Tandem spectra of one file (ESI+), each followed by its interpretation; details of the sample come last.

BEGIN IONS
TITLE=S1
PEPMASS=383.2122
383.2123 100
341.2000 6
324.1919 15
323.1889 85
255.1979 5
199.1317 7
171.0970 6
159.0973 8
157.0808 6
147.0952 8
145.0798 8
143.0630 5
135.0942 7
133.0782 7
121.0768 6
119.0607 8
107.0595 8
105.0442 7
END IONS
Low-mass fragments fit 119.0607 C7H7N2+, 105.0442 C6H5N2+. RT = 360 s

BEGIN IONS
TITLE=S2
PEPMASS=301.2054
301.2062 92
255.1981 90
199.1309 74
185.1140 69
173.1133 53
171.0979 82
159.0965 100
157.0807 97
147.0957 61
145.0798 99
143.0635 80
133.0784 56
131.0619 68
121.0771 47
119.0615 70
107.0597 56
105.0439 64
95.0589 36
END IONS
Not annotated. RT = 360 s

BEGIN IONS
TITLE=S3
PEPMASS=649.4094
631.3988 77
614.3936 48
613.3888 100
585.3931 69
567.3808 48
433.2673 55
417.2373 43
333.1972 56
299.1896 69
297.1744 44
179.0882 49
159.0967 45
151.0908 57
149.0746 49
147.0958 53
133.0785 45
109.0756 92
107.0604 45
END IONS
Best ion formula, uncertain: C40H57O7+. This scan alone may not settle the call. Some main peaks are unassigned, so the spectrum may be mixed. RT = 363 s

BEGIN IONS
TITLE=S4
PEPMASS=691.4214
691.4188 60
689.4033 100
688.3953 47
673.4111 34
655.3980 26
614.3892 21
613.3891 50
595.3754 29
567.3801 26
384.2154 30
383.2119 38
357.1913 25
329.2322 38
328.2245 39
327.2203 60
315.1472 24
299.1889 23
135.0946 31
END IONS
Best ion formula, uncertain: C42H59O8+. This scan alone may not settle the call. RT = 364 s

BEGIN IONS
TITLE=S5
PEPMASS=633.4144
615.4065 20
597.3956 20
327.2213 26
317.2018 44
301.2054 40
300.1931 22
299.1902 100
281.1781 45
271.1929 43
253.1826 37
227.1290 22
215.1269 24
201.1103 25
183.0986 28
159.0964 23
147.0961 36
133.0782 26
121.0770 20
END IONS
Best ion formula, uncertain: C40H57O6+. This ion alone may not settle the call. Some main peaks are unassigned, so the spectrum may be mixed. RT = 365 s

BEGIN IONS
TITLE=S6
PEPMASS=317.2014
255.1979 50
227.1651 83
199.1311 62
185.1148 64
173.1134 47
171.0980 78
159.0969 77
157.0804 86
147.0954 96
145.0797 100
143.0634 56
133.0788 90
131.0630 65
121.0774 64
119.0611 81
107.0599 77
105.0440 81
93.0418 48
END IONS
Low-mass fragments fit 107.0599 C6H7N2+. RT = 367 s

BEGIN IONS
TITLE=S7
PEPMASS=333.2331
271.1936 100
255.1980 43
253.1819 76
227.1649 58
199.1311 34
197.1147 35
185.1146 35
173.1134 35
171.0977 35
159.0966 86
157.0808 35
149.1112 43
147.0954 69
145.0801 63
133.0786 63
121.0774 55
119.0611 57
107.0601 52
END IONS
Low-mass fragments fit 107.0601 C6H7N2+. RT = 368 s

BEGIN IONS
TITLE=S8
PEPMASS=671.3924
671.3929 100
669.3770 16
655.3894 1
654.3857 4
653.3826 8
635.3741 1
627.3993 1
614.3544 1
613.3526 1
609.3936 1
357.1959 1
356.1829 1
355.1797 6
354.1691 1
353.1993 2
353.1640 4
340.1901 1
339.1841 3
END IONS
Best ion formula, uncertain: C40H56NaO7+. This ion alone may not settle the call. RT = 370 s

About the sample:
Sample origin: Sarcophyton glaucum
Acquired on: maXis
Preparation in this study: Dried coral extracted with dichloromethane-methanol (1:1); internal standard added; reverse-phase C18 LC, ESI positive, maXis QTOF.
Latitude and longitude as deposited: 7.18 N, 134.36 E
Extract: dichloromethane-methanol (1:1)
Genotype: clade F
Material: soft coral tissue, dried
Method: C18 reverse phase, ESI positive, maXis
Project: Sarcophyton coral samples from Palau
